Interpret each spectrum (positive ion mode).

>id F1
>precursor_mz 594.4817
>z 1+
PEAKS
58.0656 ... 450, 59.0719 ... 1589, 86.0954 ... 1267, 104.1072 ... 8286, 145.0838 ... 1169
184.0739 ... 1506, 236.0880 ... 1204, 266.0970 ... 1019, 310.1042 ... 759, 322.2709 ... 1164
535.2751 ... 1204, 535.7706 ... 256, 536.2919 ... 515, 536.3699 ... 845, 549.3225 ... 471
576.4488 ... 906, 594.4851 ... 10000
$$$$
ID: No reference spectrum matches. Formula: undetermined. Small ions: 104.1072 C5H14NO+, 86.0954 C5H12N+, 58.0656 C3H8N+. Retention 351 s.

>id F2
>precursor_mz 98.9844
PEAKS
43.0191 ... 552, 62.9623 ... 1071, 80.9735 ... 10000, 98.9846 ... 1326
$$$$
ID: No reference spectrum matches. Formula: undetermined. Losses from the precursor: H2O to 80.9735, 2 H2O to 62.9623. Retention 349 s.

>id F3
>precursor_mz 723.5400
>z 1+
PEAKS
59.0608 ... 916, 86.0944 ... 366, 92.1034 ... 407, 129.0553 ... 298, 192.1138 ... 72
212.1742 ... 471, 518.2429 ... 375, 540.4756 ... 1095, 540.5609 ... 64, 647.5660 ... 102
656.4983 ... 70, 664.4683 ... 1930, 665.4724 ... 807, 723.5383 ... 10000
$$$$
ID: Likely the lipid SM 34:2;O2 (C39H77N2O6P, [M+Na]+). Confidence 0.85. Retention 333 s.
Assigned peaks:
59.0608 C2H7N2+
664.4683 C36H68NNaO6P+ loss of C3H9N
723.5383 C39H77N2NaO6P+ (precursor)

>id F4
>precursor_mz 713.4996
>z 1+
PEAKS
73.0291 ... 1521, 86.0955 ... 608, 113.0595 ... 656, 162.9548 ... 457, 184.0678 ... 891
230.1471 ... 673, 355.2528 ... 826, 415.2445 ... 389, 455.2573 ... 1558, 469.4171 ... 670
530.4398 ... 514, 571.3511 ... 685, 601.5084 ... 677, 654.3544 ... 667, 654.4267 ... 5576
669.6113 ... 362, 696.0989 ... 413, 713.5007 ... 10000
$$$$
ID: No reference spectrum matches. Formula: undetermined. Losses from the precursor: C3H9N to 654.4267. Small ions: 86.0955 C5H12N+, 73.0291 C3H5O2+. Retention 336 s.

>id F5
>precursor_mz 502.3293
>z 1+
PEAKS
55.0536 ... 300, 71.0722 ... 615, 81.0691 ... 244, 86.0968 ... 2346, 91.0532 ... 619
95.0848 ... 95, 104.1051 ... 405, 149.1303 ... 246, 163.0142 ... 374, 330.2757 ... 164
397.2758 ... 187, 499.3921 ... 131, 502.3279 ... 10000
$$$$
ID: Tentatively the lipid LPC 18:2 (C26H50NO7P, [M+H-H2O]+). Confidence 0.53. Retention 359 s.
Assigned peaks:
55.0536 C4H7+
81.0691 C6H9+
86.0968 C5H12N+
91.0532 C7H7+
95.0848 C7H11+
163.0142 C5H8O4P+
397.2758 C26H37O3+
502.3279 C26H49NO6P+ (precursor)

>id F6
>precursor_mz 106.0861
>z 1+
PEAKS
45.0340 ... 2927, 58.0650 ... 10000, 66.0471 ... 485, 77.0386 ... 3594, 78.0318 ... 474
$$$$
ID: Ion formula probably C4H12NO2+. Confidence 0.64. Retention 367 s.
Assigned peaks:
45.0340 C2H5O+ loss of C2H7NO
58.0650 C3H8N+ loss of CH4O2

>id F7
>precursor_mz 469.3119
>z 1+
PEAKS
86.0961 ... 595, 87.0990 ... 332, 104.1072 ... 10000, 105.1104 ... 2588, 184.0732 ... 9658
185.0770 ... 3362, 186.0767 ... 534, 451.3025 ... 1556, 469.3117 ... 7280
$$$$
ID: Composition C22H47NO7P+; not identified further. Class: Glycerophospholipids. The selected precursor is its M+1 isotope peak. Confidence 0.91. Retention 370 s.

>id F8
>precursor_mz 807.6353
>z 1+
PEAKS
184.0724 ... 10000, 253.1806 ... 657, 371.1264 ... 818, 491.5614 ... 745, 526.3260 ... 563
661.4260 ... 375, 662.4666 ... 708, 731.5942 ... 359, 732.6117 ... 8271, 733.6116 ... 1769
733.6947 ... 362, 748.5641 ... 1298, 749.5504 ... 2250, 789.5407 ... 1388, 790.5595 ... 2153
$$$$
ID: Tentatively the lipid SM 42:5;O2 (C47H87N2O6P, [M+H]+). Retention 326 s.

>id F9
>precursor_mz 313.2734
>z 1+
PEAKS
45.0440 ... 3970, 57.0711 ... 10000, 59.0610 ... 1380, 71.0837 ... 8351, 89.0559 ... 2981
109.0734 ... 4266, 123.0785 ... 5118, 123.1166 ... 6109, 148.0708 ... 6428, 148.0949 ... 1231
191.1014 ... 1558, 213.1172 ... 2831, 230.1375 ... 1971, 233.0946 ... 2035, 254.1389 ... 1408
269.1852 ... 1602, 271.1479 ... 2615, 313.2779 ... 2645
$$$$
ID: Composition C19H37O3+; not identified further. Much of the strong signal is not assigned to this ion. Retention 365 s.

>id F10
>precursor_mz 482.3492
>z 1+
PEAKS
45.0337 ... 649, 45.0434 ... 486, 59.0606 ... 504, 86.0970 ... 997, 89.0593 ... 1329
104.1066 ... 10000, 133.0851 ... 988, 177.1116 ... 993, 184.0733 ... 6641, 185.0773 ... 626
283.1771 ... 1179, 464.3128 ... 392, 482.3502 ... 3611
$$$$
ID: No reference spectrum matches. Formula: undetermined. Small ions: 104.1066 C5H14NO+, 89.0593 C4H9O2+, 86.0970 C5H12N+, 59.0606 C2H7N2+, 45.0337 C2H5O+. Retention 313 s.

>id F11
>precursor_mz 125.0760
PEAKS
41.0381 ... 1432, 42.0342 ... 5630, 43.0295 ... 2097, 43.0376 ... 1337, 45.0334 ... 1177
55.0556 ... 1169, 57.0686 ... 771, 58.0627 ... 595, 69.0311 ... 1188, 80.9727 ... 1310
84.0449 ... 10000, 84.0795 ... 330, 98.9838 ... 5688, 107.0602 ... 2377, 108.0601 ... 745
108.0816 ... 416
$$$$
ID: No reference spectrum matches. Formula: undetermined. Retention 311 s.

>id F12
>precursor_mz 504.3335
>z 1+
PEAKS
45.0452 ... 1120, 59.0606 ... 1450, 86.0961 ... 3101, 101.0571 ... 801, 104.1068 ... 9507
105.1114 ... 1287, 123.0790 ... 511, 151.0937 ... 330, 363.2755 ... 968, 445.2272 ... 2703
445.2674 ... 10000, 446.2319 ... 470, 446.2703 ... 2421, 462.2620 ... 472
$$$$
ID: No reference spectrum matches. Formula: undetermined. Small ions: 104.1068 C5H14NO+, 86.0961 C5H12N+, 59.0606 C2H7N2+. Retention 368 s.

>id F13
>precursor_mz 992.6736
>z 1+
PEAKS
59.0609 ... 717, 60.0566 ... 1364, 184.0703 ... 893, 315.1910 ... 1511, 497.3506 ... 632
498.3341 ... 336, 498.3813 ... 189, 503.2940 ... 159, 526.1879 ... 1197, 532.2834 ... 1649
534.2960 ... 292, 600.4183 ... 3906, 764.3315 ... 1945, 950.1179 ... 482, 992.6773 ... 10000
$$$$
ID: Ion formula probably C48H101N2O14P2+. The selected precursor is its M+1 isotope peak. Confidence 0.74. Retention 366 s.

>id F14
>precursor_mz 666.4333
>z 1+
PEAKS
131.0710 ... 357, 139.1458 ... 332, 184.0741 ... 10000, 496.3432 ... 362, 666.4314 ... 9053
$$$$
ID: Likely the lipid PC 25:1;O2 (C33H64NO10P, [M+H]+). Confidence 0.81. Retention 330 s.

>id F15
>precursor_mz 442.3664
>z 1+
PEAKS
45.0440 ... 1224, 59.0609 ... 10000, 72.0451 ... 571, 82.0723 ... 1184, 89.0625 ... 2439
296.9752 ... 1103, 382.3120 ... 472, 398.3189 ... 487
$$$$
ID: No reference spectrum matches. Formula: undetermined. Small ions: 72.0451 C3H6NO+, 59.0609 C2H7N2+. Retention 377 s.

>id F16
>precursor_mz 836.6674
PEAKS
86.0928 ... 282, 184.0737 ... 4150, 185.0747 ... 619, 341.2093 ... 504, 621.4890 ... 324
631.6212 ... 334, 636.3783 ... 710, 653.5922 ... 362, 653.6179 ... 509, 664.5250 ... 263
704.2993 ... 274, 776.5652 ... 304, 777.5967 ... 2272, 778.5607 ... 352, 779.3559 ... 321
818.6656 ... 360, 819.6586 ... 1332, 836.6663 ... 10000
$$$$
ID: Ion formula probably C47H93N2NaO6P+. The selected precursor is its M+1 isotope peak. Confidence 0.80. Retention 316 s.

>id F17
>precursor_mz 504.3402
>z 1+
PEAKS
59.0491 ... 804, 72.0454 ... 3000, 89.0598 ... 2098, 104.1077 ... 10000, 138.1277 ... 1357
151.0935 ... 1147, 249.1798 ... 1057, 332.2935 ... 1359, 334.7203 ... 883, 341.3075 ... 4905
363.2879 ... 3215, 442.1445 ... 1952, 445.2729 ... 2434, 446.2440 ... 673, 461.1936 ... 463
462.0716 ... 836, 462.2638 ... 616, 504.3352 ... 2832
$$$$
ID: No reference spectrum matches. Formula: undetermined. Small ions: 138.1277 C9H16N+, 104.1077 C5H14NO+, 89.0598 C4H9O2+, 72.0454 C3H6NO+, 59.0491 C3H7O+. Retention 371 s.

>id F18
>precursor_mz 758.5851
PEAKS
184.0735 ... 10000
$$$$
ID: Likely the lipid SM 36:4;O3 (C41H77N2O7P, [M+NH4]+). Confidence 0.72. Retention 334 s.
Assigned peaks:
184.0735 C5H15NO4P+

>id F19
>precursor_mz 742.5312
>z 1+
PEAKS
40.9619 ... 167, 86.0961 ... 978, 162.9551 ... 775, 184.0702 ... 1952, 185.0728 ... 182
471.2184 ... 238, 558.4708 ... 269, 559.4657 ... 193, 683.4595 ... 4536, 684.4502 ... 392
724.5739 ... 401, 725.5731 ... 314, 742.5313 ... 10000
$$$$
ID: C39H78NNaO8P+; most likely C39H78NO8P as [M+Na]+. No structure assigned. Class: Glycerophospholipids. Confidence 0.76. Retention 328 s.
Assigned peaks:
86.0961 C5H12N+
683.4595 C36H69NaO8P+ loss of C3H9N
742.5313 C39H78NNaO8P+ (precursor)

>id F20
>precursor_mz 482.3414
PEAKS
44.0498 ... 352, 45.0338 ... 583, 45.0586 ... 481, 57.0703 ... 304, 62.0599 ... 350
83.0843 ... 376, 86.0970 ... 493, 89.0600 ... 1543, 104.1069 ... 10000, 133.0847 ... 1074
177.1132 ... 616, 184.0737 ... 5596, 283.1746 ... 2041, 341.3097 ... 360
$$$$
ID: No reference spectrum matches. Formula: undetermined. Small ions: 104.1069 C5H14NO+, 89.0600 C4H9O2+, 45.0338 C2H5O+. Retention 325 s.

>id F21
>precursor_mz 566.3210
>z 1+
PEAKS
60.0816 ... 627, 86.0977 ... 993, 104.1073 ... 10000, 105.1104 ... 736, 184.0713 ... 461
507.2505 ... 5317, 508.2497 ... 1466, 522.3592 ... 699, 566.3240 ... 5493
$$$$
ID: Likely the lipid LPC 20:4 (C28H50NO7P, [M+Na]+). Confidence 0.85. Retention 352 s.
Assigned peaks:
60.0816 C3H10N+
104.1073 C5H14NO+
507.2505 C25H41NaO7P+ loss of C3H9N
566.3240 C28H50NNaO7P+ (precursor)

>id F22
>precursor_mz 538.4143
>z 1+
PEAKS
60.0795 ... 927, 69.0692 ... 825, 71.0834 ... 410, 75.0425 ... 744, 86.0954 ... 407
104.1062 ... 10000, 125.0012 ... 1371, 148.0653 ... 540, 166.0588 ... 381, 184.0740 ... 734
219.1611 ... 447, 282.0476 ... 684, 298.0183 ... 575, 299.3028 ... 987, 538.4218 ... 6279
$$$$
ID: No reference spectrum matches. Formula: undetermined. Small ions: 104.1062 C5H14NO+, 69.0692 C5H9+. Retention 357 s.

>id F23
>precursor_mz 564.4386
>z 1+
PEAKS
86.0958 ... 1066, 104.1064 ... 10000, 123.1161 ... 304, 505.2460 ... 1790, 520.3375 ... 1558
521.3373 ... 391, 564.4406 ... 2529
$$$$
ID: Tentatively the lipid LPC O-22:1 (C30H62NO6P, [M+H]+). Confidence 0.63. Retention 355 s.
Assigned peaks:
86.0958 C5H12N+
104.1064 C5H14NO+
564.4406 C30H63NO6P+ (precursor)

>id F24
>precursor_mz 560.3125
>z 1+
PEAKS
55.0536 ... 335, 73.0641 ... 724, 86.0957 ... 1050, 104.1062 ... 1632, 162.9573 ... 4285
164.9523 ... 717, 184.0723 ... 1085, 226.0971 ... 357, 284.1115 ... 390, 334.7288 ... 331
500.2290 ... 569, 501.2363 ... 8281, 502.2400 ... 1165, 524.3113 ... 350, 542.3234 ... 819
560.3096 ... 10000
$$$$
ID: Likely the lipid LPC 18:1 (C26H52NO7P, [M+K]+). Confidence 0.79. Retention 343 s.
Assigned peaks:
55.0536 C4H7+
73.0641 C4H9O+
86.0957 C5H12N+
104.1062 C5H14NO+
501.2363 C23H43KO7P+ loss of C3H9N
560.3096 C26H52KNO7P+ (precursor)

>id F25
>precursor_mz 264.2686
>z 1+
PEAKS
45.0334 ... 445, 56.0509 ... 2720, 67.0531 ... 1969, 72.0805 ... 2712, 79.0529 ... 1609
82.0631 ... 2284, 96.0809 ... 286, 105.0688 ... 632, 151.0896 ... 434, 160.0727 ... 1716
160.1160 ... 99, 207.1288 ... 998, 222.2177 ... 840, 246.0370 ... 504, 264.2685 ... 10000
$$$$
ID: Ion formula probably C18H34N+. Retention 332 s.

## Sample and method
Species: Homo sapiens
Instrument: 6545 Q-TOF LC/MS
Dose: 2 uL injection
Data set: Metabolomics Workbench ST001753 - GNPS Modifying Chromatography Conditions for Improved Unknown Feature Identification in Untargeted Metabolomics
Keywords: GNPS
